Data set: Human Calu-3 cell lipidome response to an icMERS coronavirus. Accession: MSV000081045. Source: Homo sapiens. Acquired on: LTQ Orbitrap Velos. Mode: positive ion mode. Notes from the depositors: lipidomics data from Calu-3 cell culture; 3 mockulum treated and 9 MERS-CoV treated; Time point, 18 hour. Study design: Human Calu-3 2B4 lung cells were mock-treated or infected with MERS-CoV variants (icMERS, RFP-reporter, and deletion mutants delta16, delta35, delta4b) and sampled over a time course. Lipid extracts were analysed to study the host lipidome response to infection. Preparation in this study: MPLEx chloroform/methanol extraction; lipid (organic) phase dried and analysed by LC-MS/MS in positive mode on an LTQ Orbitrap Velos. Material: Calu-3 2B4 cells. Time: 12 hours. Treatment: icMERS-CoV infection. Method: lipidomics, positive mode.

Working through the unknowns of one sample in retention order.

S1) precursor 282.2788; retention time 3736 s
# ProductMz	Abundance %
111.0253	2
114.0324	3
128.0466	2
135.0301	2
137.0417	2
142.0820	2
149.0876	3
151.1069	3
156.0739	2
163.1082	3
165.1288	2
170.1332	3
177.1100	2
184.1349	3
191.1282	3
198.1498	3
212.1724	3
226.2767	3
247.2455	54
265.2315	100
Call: The ion is C18H36NO+. This scan alone may not settle the call. Much of the strong signal is not assigned to this ion.

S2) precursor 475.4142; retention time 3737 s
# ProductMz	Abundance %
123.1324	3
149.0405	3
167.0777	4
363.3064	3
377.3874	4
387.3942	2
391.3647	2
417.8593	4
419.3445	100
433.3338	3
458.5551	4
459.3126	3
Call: Best ion formula, uncertain: C31H55O3+. This scan alone may not settle the call. Much of the strong signal is not assigned to this ion.

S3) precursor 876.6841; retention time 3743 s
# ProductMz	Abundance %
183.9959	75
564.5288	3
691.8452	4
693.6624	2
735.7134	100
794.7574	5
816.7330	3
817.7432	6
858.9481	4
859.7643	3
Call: Best ion formula, uncertain: C52H95NO7P+. This scan alone may not settle the call.

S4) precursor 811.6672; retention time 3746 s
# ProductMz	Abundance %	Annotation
146.9820	18	C2H5NaO4P+
184.0737	19
264.2689	4	C18H34N+
265.2724	2
606.6169	3
627.5283	4
628.6006	63
631.6202	2
751.5070	3
752.5945	100	C42H84NNaO6P+ (C3H9N lost)
811.6713	24	C45H93N2NaO6P+ precursor
Call: Likely the lipid SM 40:0;O2 (C45H93N2O6P, [M+Na]+).

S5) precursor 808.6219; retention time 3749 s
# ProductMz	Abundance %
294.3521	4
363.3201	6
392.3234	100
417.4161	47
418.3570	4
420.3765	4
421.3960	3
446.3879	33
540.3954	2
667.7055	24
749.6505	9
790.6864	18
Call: The ion is C47H87NO7P+. This scan alone may not settle the call.

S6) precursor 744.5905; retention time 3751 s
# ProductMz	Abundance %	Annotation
183.9937	70
325.3117	6	C21H41O2+
339.3190	19
350.3590	3
353.3448	11
364.2746	24
367.3433	14
378.3008	56	C23H40NO3+
381.3901	9
392.3222	51
406.3445	100	C22H49NO3P+
407.0282	3
420.3566	32
432.4629	2
434.3732	5
480.5251	3
504.4827	4
603.6087	30	C41H79O2+
726.6402	38
Call: Best ion formula, uncertain: C42H83NO7P+. This scan alone may not settle the call.

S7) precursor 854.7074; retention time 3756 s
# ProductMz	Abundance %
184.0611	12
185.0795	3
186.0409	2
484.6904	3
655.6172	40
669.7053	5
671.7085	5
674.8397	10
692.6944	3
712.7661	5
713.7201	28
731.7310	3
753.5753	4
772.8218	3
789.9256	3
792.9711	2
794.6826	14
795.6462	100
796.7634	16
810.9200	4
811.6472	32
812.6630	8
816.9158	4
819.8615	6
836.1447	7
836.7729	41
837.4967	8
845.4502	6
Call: Best ion formula, uncertain: C50H96NO9+. Another ion of the same compound would help confirm this.

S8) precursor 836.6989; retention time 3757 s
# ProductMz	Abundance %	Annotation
292.2853	3
644.6849	6
656.6845	100
657.3730	2
658.7145	11
674.6960	41
776.7338	4
777.6486	12	C47H87NO7+•
Call: Tentatively the lipid HexCer 44:3;O2 (C50H93NO8, [M+H]+). This scan alone may not settle the call.

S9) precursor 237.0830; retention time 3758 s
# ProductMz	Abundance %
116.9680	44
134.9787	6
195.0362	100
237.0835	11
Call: Likely calcium adduct ion: CaC8H21O3S+.

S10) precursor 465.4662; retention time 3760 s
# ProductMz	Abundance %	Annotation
95.0853	10	C7H11+
97.1010	9	C7H13+
103.0753	2	C5H11O2+
109.1012	8	C8H13+
111.1169	6	C8H15+
121.1013	2
123.1170	6	C9H15+
125.0963	2
125.1327	2	C9H17+
135.1171	3	C10H15+
137.1326	3	C10H17+
139.1119	3	C9H15O+
149.1327	3	C11H17+
151.1483	1
153.1276	3	C10H17O+
163.1483	3	C12H19+
167.1435	2
177.1642	2
181.1589	2
229.2161	1
243.2326	2
285.2788	1
373.3839	2
375.3997	1
391.3942	3	C27H51O+ (C4H10O lost)
393.4113	2
411.4202	53	C27H55O2+ (C4H6 lost)
465.4670	100	C31H61O2+ precursor
Call: Best ion formula, uncertain: C31H61O2+. Another ion of the same compound would help confirm this.

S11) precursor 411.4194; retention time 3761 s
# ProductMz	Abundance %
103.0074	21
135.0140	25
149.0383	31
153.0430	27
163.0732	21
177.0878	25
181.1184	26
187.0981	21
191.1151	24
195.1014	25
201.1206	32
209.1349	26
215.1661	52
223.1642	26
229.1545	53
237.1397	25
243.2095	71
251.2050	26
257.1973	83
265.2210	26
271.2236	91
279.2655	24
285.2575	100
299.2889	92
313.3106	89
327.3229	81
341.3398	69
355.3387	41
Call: Best ion formula, uncertain: C27H55O2+. This scan alone may not settle the call. Much of the strong signal is not assigned to this ion.

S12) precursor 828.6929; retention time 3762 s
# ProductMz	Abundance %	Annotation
184.0234	100	C7H6NO5+
184.9933	21	C3H5O9+
186.0964	3
628.8501	2
629.7248	17
643.7444	4
648.7322	8
666.8587	8
685.8110	2
686.8309	2
687.7413	33
769.7012	5
785.7010	16
810.8762	48
828.6823	11
Call: Best ion formula, uncertain: C48H94NO9+. This scan alone may not settle the call.

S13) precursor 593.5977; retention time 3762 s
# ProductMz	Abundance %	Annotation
309.3274	14	C20H41N2+
310.3108	100	C20H40NO+
311.3142	17
327.3373	10	C20H43N2O+
Call: Likely CCCCCCCCCCCCCCCCCC(=O)NCCNC(=O)CCCCCCCCCCCCCCCCC or a close isomer (C38H76N2O2, [M+H]+). Class: Fatty Acyls.
Chance of each structure for C38H76N2O2 [M+H]+: CCCCCCCCCCCCCCCCCC(=O)NCCNC(=O)CCCCCCCCCCCCCCCCC (0.75) | other (0.25)

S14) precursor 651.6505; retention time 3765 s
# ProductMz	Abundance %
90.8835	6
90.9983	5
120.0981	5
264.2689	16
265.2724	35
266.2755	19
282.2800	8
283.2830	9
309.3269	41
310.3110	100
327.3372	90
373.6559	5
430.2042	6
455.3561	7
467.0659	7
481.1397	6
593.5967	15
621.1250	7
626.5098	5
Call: Reads as inorganic or metal-containing ion. This scan alone may not settle the call.

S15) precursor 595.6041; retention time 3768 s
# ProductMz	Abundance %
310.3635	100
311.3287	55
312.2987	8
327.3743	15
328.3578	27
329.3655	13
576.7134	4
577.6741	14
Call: Best ion formula, uncertain: C38H77N2O2+. What was isolated is the M+2 isotope of that ion.

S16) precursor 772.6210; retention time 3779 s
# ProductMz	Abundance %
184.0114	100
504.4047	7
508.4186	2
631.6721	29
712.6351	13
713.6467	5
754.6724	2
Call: Best ion formula, uncertain: C44H87NO7P+. This scan alone may not settle the call.

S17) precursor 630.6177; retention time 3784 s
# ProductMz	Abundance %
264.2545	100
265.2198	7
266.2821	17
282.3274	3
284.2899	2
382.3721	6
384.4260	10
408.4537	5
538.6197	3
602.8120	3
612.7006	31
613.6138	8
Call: The ion is C42H80NO2+. This scan alone may not settle the call.

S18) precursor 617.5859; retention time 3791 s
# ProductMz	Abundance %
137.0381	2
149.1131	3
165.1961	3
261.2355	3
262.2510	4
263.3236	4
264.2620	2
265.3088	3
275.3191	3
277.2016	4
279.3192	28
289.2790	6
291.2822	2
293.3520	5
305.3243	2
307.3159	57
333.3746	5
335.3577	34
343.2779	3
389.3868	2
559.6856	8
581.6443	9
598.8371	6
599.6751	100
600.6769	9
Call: Best ion formula, uncertain: C41H77O3+. This scan alone may not settle the call. Much of the strong signal is not assigned to this ion.

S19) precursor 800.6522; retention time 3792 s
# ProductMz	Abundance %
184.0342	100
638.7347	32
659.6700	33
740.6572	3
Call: Best ion formula, uncertain: C46H91NO7P+. Much of the strong signal is not assigned to this ion.
